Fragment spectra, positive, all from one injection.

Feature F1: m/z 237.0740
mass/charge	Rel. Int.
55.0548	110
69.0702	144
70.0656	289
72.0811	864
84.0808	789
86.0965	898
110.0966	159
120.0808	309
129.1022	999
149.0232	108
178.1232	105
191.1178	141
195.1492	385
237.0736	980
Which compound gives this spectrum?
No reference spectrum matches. No formula scored well. Small ions: 129.1022 C6H13N2O+, 86.0965 C5H12N+, 84.0808 C5H10N+, 72.0811 C4H10N+, 70.0656 C4H8N+, 69.0702 C5H9+, 55.0548 C4H7+. Possible markers: 86.0965 (leucine or isoleucine immonium), 84.0808 (lysine or pipecolate immonium), 70.0656 (proline immonium). Eluted at 2.6 min.

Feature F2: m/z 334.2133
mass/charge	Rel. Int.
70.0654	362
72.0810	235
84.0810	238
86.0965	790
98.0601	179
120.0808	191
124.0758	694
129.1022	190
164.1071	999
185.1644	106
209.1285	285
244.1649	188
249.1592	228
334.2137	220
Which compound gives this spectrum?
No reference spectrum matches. Formula candidates: C18H28N3O3+, score 0.20. Small ions: 164.1071 C10H14NO+, 129.1022 C6H13N2O+, 124.0758 C7H10NO+, 120.0808 C8H10N+, 98.0601 C5H8NO+, 86.0965 C5H12N+, 84.0810 C5H10N+, 72.0810 C4H10N+, 70.0654 C4H8N+. Possible markers: 120.0808 (phenylalanine immonium), 86.0965 (leucine or isoleucine immonium), 84.0810 (lysine or pipecolate immonium). Eluted at 2.7 min.

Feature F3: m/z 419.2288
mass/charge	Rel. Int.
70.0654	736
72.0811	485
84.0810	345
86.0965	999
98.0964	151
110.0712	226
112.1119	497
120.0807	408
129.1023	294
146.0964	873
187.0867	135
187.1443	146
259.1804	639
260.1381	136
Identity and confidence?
Tentatively CCC(C)C(N)C(=O)NC(C(=O)NC(Cc1c[nH]c2ccccc12)C(=O)O)C(C)O or a related isomer (C21H30N4O5, [M+H]+). This scan alone may not settle the call. Eluted at 3.1 min.
Possible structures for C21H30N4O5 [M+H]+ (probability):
CCC(C)C(N)C(=O)NC(C(=O)NC(Cc1c[nH]c2ccccc12)C(=O)O)C(C)O (0.27)
CCC(C)C(NC(=O)C(N)C(C)O)C(=O)NC(Cc1c[nH]c2ccccc12)C(=O)O (0.03)
none of these (0.70)
Peaks:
m/z 70.0654 C4H8N+
m/z 72.0811 C4H10N+
m/z 84.0810 C5H10N+
m/z 86.0965 C5H12N+
m/z 98.0964 C6H12N+
m/z 110.0712 C5H8N3+
m/z 112.1119 C7H14N+
m/z 120.0807 C8H10N+
m/z 129.1023 C6H13N2O+
m/z 146.0964 C10H12N+
m/z 187.0867 C11H11N2O+
m/z 187.1443 C9H19N2O2+
m/z 259.1804 C16H23N2O+

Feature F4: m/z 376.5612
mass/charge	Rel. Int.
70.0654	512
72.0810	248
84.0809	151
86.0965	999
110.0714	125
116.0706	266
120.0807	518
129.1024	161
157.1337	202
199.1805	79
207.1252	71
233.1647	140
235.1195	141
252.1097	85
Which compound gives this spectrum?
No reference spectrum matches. No formula scored well. Small ions: 157.1337 C8H17N2O+, 129.1024 C6H13N2O+, 120.0807 C8H10N+, 116.0706 C5H10NO2+, 110.0714 C5H8N3+, 86.0965 C5H12N+, 84.0809 C5H10N+, 72.0810 C4H10N+, 70.0654 C4H8N+. Possible markers: 120.0807 (phenylalanine immonium), 86.0965 (leucine or isoleucine immonium), 84.0809 (lysine or pipecolate immonium). Eluted at 2.9 min.

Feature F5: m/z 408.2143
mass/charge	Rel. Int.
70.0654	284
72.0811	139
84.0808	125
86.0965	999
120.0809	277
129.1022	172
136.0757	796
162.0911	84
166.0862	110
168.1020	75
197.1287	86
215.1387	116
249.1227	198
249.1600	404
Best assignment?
Tentatively Glu-Ile-Phe, CCC(C)C(NC(=O)C(N)CCC(=O)O)C(=O)NC(Cc1ccccc1)C(=O)O or a related isomer (C20H29N3O6, [M+H]+). Eluted at 3.0 min.
Possible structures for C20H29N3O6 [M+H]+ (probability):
Glu-Phe-Ile, CCC(C)C(NC(=O)C(Cc1ccccc1)NC(=O)C(N)CCC(=O)O)C(=O)O (0.10)
Glu-Ile-Phe, CCC(C)C(NC(=O)C(N)CCC(=O)O)C(=O)NC(Cc1ccccc1)C(=O)O (0.07)
none of these (0.83)
Peaks:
m/z 70.0654 C4H8N+
m/z 72.0811 C4H10N+
m/z 84.0808 C5H10N+
m/z 86.0965 C5H12N+
m/z 120.0809 C8H10N+
m/z 129.1022 C6H13N2O+
m/z 136.0757 C8H10NO+
m/z 162.0911 C10H12NO+
m/z 166.0862 C9H12NO2+
m/z 168.1020 C9H14NO2+
m/z 197.1287 C10H17N2O2+
m/z 215.1387 C10H19N2O3+
m/z 249.1227 C13H17N2O3+
m/z 249.1600 C14H21N2O2+

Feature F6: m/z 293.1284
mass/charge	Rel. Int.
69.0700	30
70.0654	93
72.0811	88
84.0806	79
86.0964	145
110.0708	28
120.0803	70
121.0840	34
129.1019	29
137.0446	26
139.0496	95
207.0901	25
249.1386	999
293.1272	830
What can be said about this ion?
Best ion formula, uncertain: C18H17N2O2+. Eluted at 2.9 min.
Peaks:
m/z 70.0654 C4H8N+
m/z 72.0811 C4H10N+
m/z 84.0806 C5H10N+
m/z 120.0803 C8H10N+
m/z 139.0496 C6H7N2O2+
m/z 249.1386 C17H17N2+
m/z 293.1272 C18H17N2O2+ (precursor)

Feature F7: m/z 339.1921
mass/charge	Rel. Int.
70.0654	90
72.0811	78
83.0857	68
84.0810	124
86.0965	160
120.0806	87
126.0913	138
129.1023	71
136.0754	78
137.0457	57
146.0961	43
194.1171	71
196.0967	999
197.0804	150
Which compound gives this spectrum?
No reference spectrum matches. Formula candidates: C17H27N2O5+, score 0.33. Small ions: 137.0457 C5H5N4O+, 136.0754 C8H10NO+, 129.1023 C6H13N2O+, 126.0913 C7H12NO+, 120.0806 C8H10N+, 86.0965 C5H12N+, 84.0810 C5H10N+, 83.0857 C6H11+, 72.0811 C4H10N+, 70.0654 C4H8N+. Possible markers: 86.0965 (leucine or isoleucine immonium). Eluted at 2.8 min.

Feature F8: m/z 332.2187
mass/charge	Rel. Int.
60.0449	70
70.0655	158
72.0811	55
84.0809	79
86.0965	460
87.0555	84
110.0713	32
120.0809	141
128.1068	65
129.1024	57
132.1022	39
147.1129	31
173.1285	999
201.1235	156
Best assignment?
Tentatively Ser-Ile-Leu, CCC(C)C(NC(=O)C(N)CO)C(=O)NC(CC(C)C)C(=O)O or a related isomer (C15H29N3O5, [M+H]+). Eluted at 2.7 min.
Possible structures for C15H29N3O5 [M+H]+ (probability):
Ser-Ile-Ile, CCC(C)C(NC(=O)C(NC(=O)C(N)CO)C(C)CC)C(=O)O (0.16)
Ser-Ile-Leu, CCC(C)C(NC(=O)C(N)CO)C(=O)NC(CC(C)C)C(=O)O (0.10)
Ser-Leu-Leu, CC(C)CC(NC(=O)C(CC(C)C)NC(=O)C(N)CO)C(=O)O (0.04)
Ser-Leu-Ile, CCC(C)C(NC(=O)C(CC(C)C)NC(=O)C(N)CO)C(=O)O (0.04)
none of these (0.66)
Peaks:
m/z 60.0449 C2H6NO+
m/z 70.0655 C4H8N+
m/z 72.0811 C4H10N+
m/z 84.0809 C5H10N+
m/z 86.0965 C5H12N+
m/z 87.0555 C3H7N2O+
m/z 120.0809 C8H10N+
m/z 128.1068 C7H14NO+
m/z 129.1024 C6H13N2O+
m/z 173.1285 C8H17N2O2+
m/z 201.1235 C9H17N2O3+

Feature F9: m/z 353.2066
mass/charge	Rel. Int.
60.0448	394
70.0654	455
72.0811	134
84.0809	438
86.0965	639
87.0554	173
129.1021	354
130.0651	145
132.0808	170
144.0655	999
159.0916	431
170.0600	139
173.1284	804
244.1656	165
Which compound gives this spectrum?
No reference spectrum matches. Formula candidates: C18H29N2O5+, score 0.59. Assuming C18H29N2O5+: peaks explained: 173.1284 C8H17N2O2+, 170.0600 C11H8NO+, 159.0916 C10H11N2+, 144.0655 C6H10NO3+, 132.0808 C9H10N+, 130.0651 C9H8N+, 129.1021 C6H13N2O+, 87.0554 C3H7N2O+, 86.0965 C5H12N+, 84.0809 C5H10N+, 72.0811 C4H10N+, 70.0654 C4H8N+, 60.0448 C2H6NO+. Eluted at 2.8 min.

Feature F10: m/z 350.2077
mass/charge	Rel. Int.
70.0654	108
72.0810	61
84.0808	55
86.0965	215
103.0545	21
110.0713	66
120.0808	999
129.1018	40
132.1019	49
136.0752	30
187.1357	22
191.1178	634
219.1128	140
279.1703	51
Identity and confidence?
Tentatively Ala-Phe-Ile, CCC(C)C(NC(=O)C(Cc1ccccc1)NC(=O)C(C)N)C(=O)O or a related isomer (C18H27N3O4, [M+H]+). Eluted at 3.0 min.
Possible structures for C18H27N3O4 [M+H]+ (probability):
Ala-Phe-Leu, CC(C)CC(NC(=O)C(Cc1ccccc1)NC(=O)C(C)N)C(=O)O (0.16)
Ala-Phe-Ile, CCC(C)C(NC(=O)C(Cc1ccccc1)NC(=O)C(C)N)C(=O)O (0.12)
none of these (0.72)
Peaks:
m/z 70.0654 C4H8N+
m/z 72.0810 C4H10N+
m/z 84.0808 C5H10N+
m/z 86.0965 C5H12N+
m/z 110.0713 C5H8N3+
m/z 120.0808 C8H10N+
m/z 132.1019 C6H14NO2+
m/z 191.1178 C11H15N2O+
m/z 219.1128 C12H15N2O2+
m/z 279.1703 C15H23N2O3+

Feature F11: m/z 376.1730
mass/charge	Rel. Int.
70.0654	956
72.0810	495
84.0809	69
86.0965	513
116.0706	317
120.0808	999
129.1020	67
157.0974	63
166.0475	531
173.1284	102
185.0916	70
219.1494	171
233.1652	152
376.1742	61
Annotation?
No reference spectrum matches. Formula candidates: C16H22N7O4+, score 0.09. Small ions: 173.1284 C8H17N2O2+, 157.0974 C7H13N2O2+, 129.1020 C6H13N2O+, 120.0808 C8H10N+, 116.0706 C5H10NO2+, 86.0965 C5H12N+, 84.0809 C5H10N+, 72.0810 C4H10N+, 70.0654 C4H8N+. Possible markers: 120.0808 (phenylalanine immonium), 86.0965 (leucine or isoleucine immonium), 70.0654 (proline immonium). Eluted at 2.8 min.

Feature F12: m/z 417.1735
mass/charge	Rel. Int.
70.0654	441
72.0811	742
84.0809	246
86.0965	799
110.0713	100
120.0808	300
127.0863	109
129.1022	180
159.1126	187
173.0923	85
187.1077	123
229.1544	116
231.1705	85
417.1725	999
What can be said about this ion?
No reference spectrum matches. Formula candidates: C15H25N6O8+, score 0.20. Small ions: 173.0923 C7H13N2O3+, 159.1126 C7H15N2O2+, 129.1022 C6H13N2O+, 120.0808 C8H10N+, 110.0713 C5H8N3+, 86.0965 C5H12N+, 84.0809 C5H10N+, 72.0811 C4H10N+, 70.0654 C4H8N+. Possible markers: 120.0808 (phenylalanine immonium), 86.0965 (leucine or isoleucine immonium), 84.0809 (lysine or pipecolate immonium). Eluted at 2.7 min.

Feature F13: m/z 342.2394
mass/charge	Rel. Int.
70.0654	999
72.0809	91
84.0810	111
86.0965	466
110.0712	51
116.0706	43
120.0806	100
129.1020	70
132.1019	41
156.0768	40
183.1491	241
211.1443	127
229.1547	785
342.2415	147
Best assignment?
Ion C17H32N3O4+, likely [M+H]+ of C17H31N3O4; structure open. Class: Carboxylic acids and derivatives. Eluted at 2.7 min.
Possible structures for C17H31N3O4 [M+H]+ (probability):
diprotin A, CCC(C)C(N)C(=O)N1CCCC1C(=O)NC(C(=O)O)C(C)CC (0.13)
Ile-Leu-Pro, CCC(C)C(N)C(=O)NC(CC(C)C)C(=O)N1CCCC1C(=O)O (0.05)
Ile-Ile-Pro, CCC(C)C(N)C(=O)NC(C(=O)N1CCCC1C(=O)O)C(C)CC (0.04)
none of these (0.78)
Peaks:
m/z 70.0654 C4H8N+
m/z 72.0809 C4H10N+
m/z 84.0810 C5H10N+
m/z 86.0965 C5H12N+
m/z 110.0712 C5H8N3+
m/z 116.0706 C5H10NO2+
m/z 120.0806 C8H10N+
m/z 129.1020 C6H13N2O+
m/z 132.1019 C6H14NO2+
m/z 183.1491 C10H19N2O+
m/z 211.1443 C11H19N2O2+
m/z 229.1547 C11H21N2O3+
m/z 342.2415 C17H32N3O4+ (precursor)

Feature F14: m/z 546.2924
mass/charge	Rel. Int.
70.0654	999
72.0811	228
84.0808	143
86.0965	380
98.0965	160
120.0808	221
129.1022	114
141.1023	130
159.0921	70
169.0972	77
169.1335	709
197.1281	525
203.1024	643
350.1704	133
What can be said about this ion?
Best ion formula, uncertain: C27H40N5O7+. Eluted at 3.1 min.
Peaks:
m/z 70.0654 C4H8N+
m/z 72.0811 C4H10N+
m/z 84.0808 C5H10N+
m/z 86.0965 C5H12N+
m/z 98.0965 C6H12N+
m/z 120.0808 C8H10N+
m/z 129.1022 C6H13N2O+
m/z 141.1023 C7H13N2O+
m/z 159.0921 C10H11N2+
m/z 169.0972 C8H13N2O2+
m/z 169.1335 C9H17N2O+
m/z 197.1281 C10H17N2O2+
m/z 203.1024 C8H15N2O4+
m/z 350.1704 C17H24N3O5+

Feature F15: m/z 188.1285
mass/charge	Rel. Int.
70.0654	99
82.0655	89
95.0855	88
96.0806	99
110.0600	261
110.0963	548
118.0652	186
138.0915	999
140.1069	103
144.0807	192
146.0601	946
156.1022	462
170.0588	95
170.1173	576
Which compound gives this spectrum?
Ion C9H18NO3+, likely [M+H]+ of C9H17NO3; structure open. Eluted at 2.6 min.
Peaks:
m/z 70.0654 C4H8N+
m/z 82.0655 C5H8N+
m/z 95.0855 C7H11+
m/z 96.0806 C6H10N+
m/z 110.0600 C6H8NO+
m/z 110.0963 C7H12N+
m/z 118.0652 C8H8N+
m/z 138.0915 C8H12NO+
m/z 140.1069 C8H14NO+
m/z 156.1022 C8H14NO2+
m/z 170.1173 C9H16NO2+

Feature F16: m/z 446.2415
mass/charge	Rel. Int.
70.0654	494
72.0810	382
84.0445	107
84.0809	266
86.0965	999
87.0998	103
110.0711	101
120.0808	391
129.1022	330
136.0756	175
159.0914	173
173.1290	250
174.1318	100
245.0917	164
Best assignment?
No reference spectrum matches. No formula scored well. Small ions: 159.0914 C10H11N2+, 136.0756 C8H10NO+, 129.1022 C6H13N2O+, 120.0808 C8H10N+, 110.0711 C5H8N3+, 86.0965 C5H12N+, 84.0809 C5H10N+, 84.0445 C4H6NO+, 72.0810 C4H10N+, 70.0654 C4H8N+. Possible markers: 159.0914 (tryptophan immonium), 136.0756 (tyrosine immonium), 120.0808 (phenylalanine immonium). Eluted at 3.1 min.

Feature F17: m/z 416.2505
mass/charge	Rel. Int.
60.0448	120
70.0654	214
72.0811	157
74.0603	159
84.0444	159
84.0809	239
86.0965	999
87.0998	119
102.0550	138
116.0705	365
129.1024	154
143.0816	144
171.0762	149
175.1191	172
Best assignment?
Best ion formula, uncertain: C17H38NO10+. This scan alone may not settle the call. Eluted at 2.8 min.

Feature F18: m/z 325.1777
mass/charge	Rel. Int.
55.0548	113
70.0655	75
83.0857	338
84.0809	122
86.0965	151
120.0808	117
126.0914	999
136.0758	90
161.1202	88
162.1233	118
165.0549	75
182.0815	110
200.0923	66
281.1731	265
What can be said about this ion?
Best ion formula, uncertain: C16H25N2O5+. Eluted at 2.9 min.
Peaks:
m/z 55.0548 C4H7+
m/z 70.0655 C4H8N+
m/z 83.0857 C6H11+
m/z 84.0809 C5H10N+
m/z 86.0965 C5H12N+
m/z 120.0808 C8H10N+
m/z 126.0914 C7H12NO+
m/z 136.0758 C8H10NO+
m/z 165.0549 C9H9O3+
m/z 182.0815 C9H12NO3+
m/z 200.0923 C9H14NO4+

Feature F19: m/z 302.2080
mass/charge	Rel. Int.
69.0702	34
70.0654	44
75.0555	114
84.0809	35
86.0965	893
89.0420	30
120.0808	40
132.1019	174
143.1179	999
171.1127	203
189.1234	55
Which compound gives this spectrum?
Tentatively Gly-Leu-Ile, CCC(C)C(NC(=O)C(CC(C)C)NC(=O)CN)C(=O)O or a related isomer (C14H27N3O4, [M+H]+). Eluted at 2.7 min.
Possible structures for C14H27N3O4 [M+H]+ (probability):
Gly-Ile-Ile, CCC(C)C(NC(=O)C(NC(=O)CN)C(C)CC)C(=O)O (0.17)
Gly-Leu-Ile, CCC(C)C(NC(=O)C(CC(C)C)NC(=O)CN)C(=O)O (0.05)
Gly-Ile-Leu, CCC(C)C(NC(=O)CN)C(=O)NC(CC(C)C)C(=O)O (0.04)
none of these (0.74)
Peaks:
m/z 70.0654 C4H8N+
m/z 75.0555 C2H7N2O+
m/z 86.0965 C5H12N+
m/z 120.0808 C8H10N+
m/z 132.1019 C6H14NO2+
m/z 143.1179 C7H15N2O+
m/z 171.1127 C8H15N2O2+
m/z 189.1234 C8H17N2O3+

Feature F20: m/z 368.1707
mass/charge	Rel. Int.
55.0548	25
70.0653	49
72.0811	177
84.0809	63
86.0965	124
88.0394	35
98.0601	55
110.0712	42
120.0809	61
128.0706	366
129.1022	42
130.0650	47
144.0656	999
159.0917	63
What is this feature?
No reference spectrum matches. No formula scored well. Small ions: 159.0917 C10H11N2+, 144.0656 C6H10NO3+, 128.0706 C6H10NO2+, 120.0809 C8H10N+, 98.0601 C5H8NO+, 86.0965 C5H12N+, 84.0809 C5H10N+, 72.0811 C4H10N+. Eluted at 2.9 min.

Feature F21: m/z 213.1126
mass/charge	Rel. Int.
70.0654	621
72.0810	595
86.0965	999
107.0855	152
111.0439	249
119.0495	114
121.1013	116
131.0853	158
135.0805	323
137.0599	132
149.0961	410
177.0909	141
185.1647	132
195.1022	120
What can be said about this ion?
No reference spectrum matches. No formula scored well. Neutral losses: H2O to 195.1022, 2 H2O to 177.0909, CH2O2 + H2O to 149.0961. Small ions: 149.0961 C10H13O+, 135.0805 C9H11O+, 111.0439 C6H7O2+, 107.0855 C8H11+, 72.0810 C4H10N+, 70.0654 C4H8N+. Possible markers: 70.0654 (proline immonium). Eluted at 2.7 min.

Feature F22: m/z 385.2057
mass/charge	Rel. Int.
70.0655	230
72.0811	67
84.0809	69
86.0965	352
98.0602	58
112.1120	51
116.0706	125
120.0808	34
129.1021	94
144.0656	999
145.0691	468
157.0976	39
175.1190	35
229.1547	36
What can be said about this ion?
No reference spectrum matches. No formula scored well. Small ions: 144.0656 C6H10NO3+, 129.1021 C6H13N2O+, 116.0706 C5H10NO2+, 112.1120 C7H14N+, 98.0602 C5H8NO+, 86.0965 C5H12N+, 84.0809 C5H10N+, 72.0811 C4H10N+, 70.0655 C4H8N+. Possible markers: 86.0965 (leucine or isoleucine immonium), 70.0655 (proline immonium). Eluted at 2.7 min.

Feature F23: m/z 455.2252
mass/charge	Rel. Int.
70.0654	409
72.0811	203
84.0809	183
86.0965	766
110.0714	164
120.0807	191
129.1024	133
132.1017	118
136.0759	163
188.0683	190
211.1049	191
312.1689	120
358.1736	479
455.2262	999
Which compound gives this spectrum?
Ion C22H32N4NaO5+, likely [M+Na]+ of C22H32N4O5; structure open. Eluted at 2.9 min.
Peaks:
m/z 70.0654 C4H8N+
m/z 72.0811 C4H10N+
m/z 84.0809 C5H10N+
m/z 86.0965 C5H12N+
m/z 110.0714 C5H8N3+
m/z 120.0807 C8H10N+
m/z 129.1024 C6H13N2O+
m/z 132.1017 C6H14NO2+
m/z 136.0759 C8H10NO+
m/z 188.0683 C9H11NNaO2+
m/z 211.1049 C8H16N2NaO3+
m/z 312.1689 C16H23N3NaO2+
m/z 358.1736 C17H25N3NaO4+
m/z 455.2262 C22H32N4NaO5+ (precursor)

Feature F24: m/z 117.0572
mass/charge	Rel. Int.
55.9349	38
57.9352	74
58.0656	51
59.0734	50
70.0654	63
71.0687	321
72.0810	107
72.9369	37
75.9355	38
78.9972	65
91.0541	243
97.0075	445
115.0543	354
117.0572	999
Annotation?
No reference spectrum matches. No formula scored well. Eluted at 3.0 min.

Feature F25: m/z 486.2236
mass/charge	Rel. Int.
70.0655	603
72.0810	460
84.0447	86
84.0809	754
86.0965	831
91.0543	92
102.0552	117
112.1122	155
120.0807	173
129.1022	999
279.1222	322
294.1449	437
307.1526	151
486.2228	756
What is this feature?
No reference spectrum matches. Formula candidates: C25H32N3O7+, score 0.40. Small ions: 129.1022 C6H13N2O+, 120.0807 C8H10N+, 112.1122 C7H14N+, 102.0552 C4H8NO2+, 91.0543 C7H7+, 86.0965 C5H12N+, 84.0809 C5H10N+, 84.0447 C4H6NO+, 72.0810 C4H10N+, 70.0655 C4H8N+. Possible markers: 120.0807 (phenylalanine immonium), 86.0965 (leucine or isoleucine immonium), 84.0809 (lysine or pipecolate immonium). Eluted at 2.8 min.

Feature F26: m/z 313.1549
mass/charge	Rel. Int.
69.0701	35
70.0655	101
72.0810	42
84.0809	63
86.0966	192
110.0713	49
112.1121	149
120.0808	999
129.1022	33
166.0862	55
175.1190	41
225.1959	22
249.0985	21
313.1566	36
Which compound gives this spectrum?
Likely Phe-Phe, NC(Cc1ccccc1)C(=O)NC(Cc1ccccc1)C(=O)O or a close isomer (C18H20N2O3, [M+H]+). Class: Carboxylic acids and derivatives. Eluted at 3.0 min.
Possible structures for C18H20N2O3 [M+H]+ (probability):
Phe-Phe, NC(Cc1ccccc1)C(=O)NC(Cc1ccccc1)C(=O)O (0.82)
none of these (0.18)
Peaks:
m/z 70.0655 C4H8N+
m/z 72.0810 C4H10N+
m/z 84.0809 C5H10N+
m/z 86.0966 C5H12N+
m/z 112.1121 C7H14N+
m/z 120.0808 C8H10N+
m/z 166.0862 C9H12NO2+
m/z 313.1566 C18H21N2O3+ (precursor)

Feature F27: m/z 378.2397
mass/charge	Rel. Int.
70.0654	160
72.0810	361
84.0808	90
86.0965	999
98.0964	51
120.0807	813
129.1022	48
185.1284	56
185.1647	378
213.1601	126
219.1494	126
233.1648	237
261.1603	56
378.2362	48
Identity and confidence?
Tentatively Val-Ile-Phe, CCC(C)C(NC(=O)C(N)C(C)C)C(=O)NC(Cc1ccccc1)C(=O)O or a related isomer (C20H31N3O4, [M+H]+). Eluted at 3.1 min.
Possible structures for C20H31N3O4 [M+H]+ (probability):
Val-Leu-Phe, CC(C)CC(NC(=O)C(N)C(C)C)C(=O)NC(Cc1ccccc1)C(=O)O (0.19)
Val-Ile-Phe, CCC(C)C(NC(=O)C(N)C(C)C)C(=O)NC(Cc1ccccc1)C(=O)O (0.08)
none of these (0.73)
Peaks:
m/z 70.0654 C4H8N+
m/z 72.0810 C4H10N+
m/z 84.0808 C5H10N+
m/z 86.0965 C5H12N+
m/z 98.0964 C6H12N+
m/z 120.0807 C8H10N+
m/z 129.1022 C6H13N2O+
m/z 185.1284 C9H17N2O2+
m/z 185.1647 C10H21N2O+
m/z 213.1601 C11H21N2O2+
m/z 219.1494 C13H19N2O+
m/z 233.1648 C14H21N2O+
m/z 261.1603 C15H21N2O2+
m/z 378.2362 C20H32N3O4+ (precursor)

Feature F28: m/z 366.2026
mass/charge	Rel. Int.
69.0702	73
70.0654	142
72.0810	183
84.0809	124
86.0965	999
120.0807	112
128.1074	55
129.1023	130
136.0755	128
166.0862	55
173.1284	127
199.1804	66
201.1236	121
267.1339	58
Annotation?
Tentatively Ser-Ile-Phe, CCC(C)C(NC(=O)C(N)CO)C(=O)NC(Cc1ccccc1)C(=O)O or a related isomer (C18H27N3O5, [M+H]+). Eluted at 2.6 min.
Peaks:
m/z 69.0702 C5H9+
m/z 70.0654 C4H8N+
m/z 72.0810 C4H10N+
m/z 84.0809 C5H10N+
m/z 86.0965 C5H12N+
m/z 120.0807 C8H10N+
m/z 128.1074 C7H14NO+
m/z 129.1023 C6H13N2O+
m/z 136.0755 C8H10NO+
m/z 166.0862 C9H12NO2+
m/z 173.1284 C8H17N2O2+
m/z 199.1804 C11H23N2O+
m/z 201.1236 C9H17N2O3+
m/z 267.1339 C13H19N2O4+

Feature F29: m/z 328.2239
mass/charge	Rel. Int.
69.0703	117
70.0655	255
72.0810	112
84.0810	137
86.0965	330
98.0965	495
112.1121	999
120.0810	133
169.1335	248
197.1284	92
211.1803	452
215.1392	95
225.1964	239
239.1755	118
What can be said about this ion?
Best ion formula, uncertain: C16H30N3O4+. Eluted at 2.9 min.
Peaks:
m/z 69.0703 C5H9+
m/z 70.0655 C4H8N+
m/z 72.0810 C4H10N+
m/z 84.0810 C5H10N+
m/z 86.0965 C5H12N+
m/z 98.0965 C6H12N+
m/z 112.1121 C7H14N+
m/z 120.0810 C8H10N+
m/z 169.1335 C9H17N2O+
m/z 197.1284 C10H17N2O2+
m/z 211.1803 C12H23N2O+
m/z 215.1392 C10H19N2O3+
m/z 225.1964 C13H25N2O+
m/z 239.1755 C13H23N2O2+

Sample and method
Source given for the study: environmental samples
Instrument: Q Exactive
Study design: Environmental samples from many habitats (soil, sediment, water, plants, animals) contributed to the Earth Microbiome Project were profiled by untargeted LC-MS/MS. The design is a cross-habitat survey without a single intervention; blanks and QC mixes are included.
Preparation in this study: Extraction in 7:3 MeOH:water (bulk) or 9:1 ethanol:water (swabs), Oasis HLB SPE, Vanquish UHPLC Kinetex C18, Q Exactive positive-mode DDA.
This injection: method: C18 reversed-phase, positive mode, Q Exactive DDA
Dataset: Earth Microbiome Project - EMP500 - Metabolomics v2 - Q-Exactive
